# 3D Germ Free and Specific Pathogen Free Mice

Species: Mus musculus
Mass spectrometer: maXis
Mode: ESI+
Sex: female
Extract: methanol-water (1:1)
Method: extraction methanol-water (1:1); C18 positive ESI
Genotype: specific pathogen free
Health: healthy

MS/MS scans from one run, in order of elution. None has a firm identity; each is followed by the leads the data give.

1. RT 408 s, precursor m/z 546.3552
81.071 (7, C6H9+), 86.099 (7), 104.107 (27, C5H14NO+), 125.001 (9), 146.985 (6), 181.051 (5, C9H9O4+), 184.074 (100), 185.075 (13), 188.137 (5), 240.108 (6), 247.242 (5, C18H31+), 304.137 (6), 339.285 (5), 459.245 (9), 461.101 (6), 461.267 (5, C23H42O7P+), 493.207 (6), 546.357 (8, C28H53NO7P+ precursor)
Assignment: Tentatively the lipid LPC 20:3 (C28H52NO7P, [M+H]+).

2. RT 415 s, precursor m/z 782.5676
127.008 (7), 131.086 (8, C10H11+), 134.101 (8), 146.983 (14), 171.118 (8, C13H15+), 184.073 (100), 185.080 (7), 264.268 (11, C18H34N+), 272.994 (7), 389.309 (7), 391.291 (9), 413.211 (7), 413.254 (9), 492.218 (8), 599.496 (20), 637.548 (8), 723.489 (10), 782.569 (18, C44H81NO8P+ precursor)
Assignment: Likely formula C44H80NO8P ([M+H]+, ion C44H81NO8P+). Class: Glycerophospholipids.

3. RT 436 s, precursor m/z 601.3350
50.929 (12), 97.992 (12), 98.060 (13), 98.985 (19, H4O4P+), 99.108 (13), 154.080 (13), 155.010 (41, C3H8O5P+), 197.042 (12), 209.114 (12), 217.070 (13, C9H13O6+), 340.108 (13), 341.307 (100, C21H41O3+), 342.305 (52), 343.316 (25), 343.342 (12), 432.288 (15, C26H40O5+•), 433.877 (12), 544.331 (12)
Assignment: Tentatively the lipid LPI 18:0 (C27H53O12P, [M+H]+). A better scan would help confirm this.

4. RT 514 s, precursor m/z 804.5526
86.095 (14), 119.084 (10), 125.002 (11), 146.981 (21), 173.097 (9, C12H13O+), 184.073 (100), 390.314 (10), 392.028 (9), 498.310 (10), 499.278 (11), 603.530 (13), 621.487 (11), 625.512 (10), 745.475 (11), 745.521 (14), 747.583 (10), 749.514 (15), 804.552 (21, C46H79NO8P+ precursor)
Assignment: Probably PC 38:7, C46H78NO8P, as [M+H]+.

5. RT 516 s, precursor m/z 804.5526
105.073 (9), 146.984 (17, C4H4O4P+), 184.074 (100), 184.123 (8), 184.847 (9), 282.278 (8, C18H36NO+), 318.027 (8), 414.298 (8), 415.325 (13, C30H41N+•), 478.346 (9, C28H49NO3P+), 617.404 (8), 621.483 (17), 625.518 (8), 654.140 (8), 745.482 (29, C43H70O8P+), 749.511 (13, C43H74O8P+), 800.560 (9), 804.553 (18, C46H79NO8P+ precursor)
Assignment: Probably PC 38:7, C46H78NO8P, as [M+H]+.

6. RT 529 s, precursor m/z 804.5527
96.090 (8), 146.980 (19), 184.073 (100), 193.160 (8), 264.263 (9), 265.279 (15), 278.199 (7), 279.001 (8), 390.271 (10), 416.315 (8, C26H42NO3+), 427.141 (8), 619.515 (10), 621.478 (9), 746.488 (8), 749.502 (8), 758.525 (15, C45H75O7P+•), 801.689 (8), 804.555 (11, C46H79NO8P+ precursor)
Assignment: Probably PC 38:7, C46H78NO8P, as [M+H]+.

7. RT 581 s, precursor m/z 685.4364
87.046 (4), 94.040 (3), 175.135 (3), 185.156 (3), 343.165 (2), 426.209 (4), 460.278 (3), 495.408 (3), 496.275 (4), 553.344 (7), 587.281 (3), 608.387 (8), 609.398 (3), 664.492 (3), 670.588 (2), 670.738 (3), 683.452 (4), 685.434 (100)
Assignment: The ion is C42H63NaO4P+. Another ion of the same compound would help confirm this.

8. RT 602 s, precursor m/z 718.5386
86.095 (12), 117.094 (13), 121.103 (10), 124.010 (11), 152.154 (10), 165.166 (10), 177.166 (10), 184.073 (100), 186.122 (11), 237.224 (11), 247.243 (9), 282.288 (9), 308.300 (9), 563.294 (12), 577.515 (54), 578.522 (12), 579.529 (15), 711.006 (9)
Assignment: The ion is C39H77NO8P+.

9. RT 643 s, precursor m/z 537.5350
58.951 (3), 102.091 (3), 166.149 (3), 216.110 (3), 249.184 (3), 256.258 (3), 281.293 (18), 281.350 (5), 282.125 (4), 282.195 (3), 282.280 (100, C18H36NO+), 283.284 (28), 284.155 (3), 284.290 (4), 299.305 (23, C18H39N2O+), 310.308 (3), 311.145 (3), 537.534 (5, C34H69N2O2+ precursor)
Assignment: Best ion formula, uncertain: C34H69N2O2+. A better scan would help confirm this.
Chance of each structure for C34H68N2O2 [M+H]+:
  N-[2-(hexadecanoylamino)ethyl]hexadecanamide, CCCCCCCCCCCCCCCC(=O)NCCNC(=O)CCCCCCCCCCCCCCC (0.27)
  2-hexyl-N-[2-(2-hexyldecanoylamino)ethyl]decanamide, CCCCCCCCC(CCCCCC)C(=O)NCCNC(=O)C(CCCCCC)CCCCCCCC (0.05)
  other (0.68)

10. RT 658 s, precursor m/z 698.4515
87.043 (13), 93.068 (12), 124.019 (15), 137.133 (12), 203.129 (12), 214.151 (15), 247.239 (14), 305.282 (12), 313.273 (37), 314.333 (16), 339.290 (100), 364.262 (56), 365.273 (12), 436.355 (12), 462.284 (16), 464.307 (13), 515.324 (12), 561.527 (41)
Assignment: Fragments with one fitting formula: 137.133 C10H17+, 87.043 C4H7O2+. Formula: undetermined. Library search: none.

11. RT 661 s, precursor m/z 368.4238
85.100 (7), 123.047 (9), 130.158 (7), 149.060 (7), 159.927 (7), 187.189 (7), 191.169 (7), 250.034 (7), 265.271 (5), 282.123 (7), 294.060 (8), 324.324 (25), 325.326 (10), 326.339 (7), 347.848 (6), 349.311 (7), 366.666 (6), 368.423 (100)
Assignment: Best ion formula, uncertain: C25H54N+.

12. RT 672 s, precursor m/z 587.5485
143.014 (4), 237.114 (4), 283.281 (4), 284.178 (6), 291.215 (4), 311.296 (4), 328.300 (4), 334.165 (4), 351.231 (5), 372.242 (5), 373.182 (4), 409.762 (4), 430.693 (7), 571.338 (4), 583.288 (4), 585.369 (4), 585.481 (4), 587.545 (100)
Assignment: Best ion formula, uncertain: C36H72N2NaO2+. Another ion of the same compound would help confirm this.

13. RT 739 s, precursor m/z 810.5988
124.999 (9, C2H6O4P+), 146.085 (9), 146.980 (9), 184.072 (100), 185.074 (26), 186.087 (11), 203.132 (10, C13H17NO+•), 258.165 (9), 262.176 (9), 267.270 (9), 316.193 (10), 319.205 (10), 506.374 (10), 626.507 (14), 749.494 (13), 750.499 (9), 782.583 (11, C45H83O8P+•), 810.596 (37, C46H85NO8P+ precursor)
Assignment: Probably PC 38:4, C46H84NO8P, as [M+H]+.

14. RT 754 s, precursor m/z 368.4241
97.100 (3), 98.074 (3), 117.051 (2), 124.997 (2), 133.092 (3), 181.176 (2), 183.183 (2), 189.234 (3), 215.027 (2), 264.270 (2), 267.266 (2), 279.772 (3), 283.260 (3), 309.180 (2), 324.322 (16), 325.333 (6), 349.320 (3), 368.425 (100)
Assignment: Best ion formula, uncertain: C25H54N+. A better scan would help confirm this.

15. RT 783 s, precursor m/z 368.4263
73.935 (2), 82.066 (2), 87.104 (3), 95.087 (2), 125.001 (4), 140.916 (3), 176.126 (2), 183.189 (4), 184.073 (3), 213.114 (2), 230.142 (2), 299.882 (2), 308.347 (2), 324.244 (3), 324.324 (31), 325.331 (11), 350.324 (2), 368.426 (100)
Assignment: Best ion formula, uncertain: C25H54N+. A better scan would help confirm this.
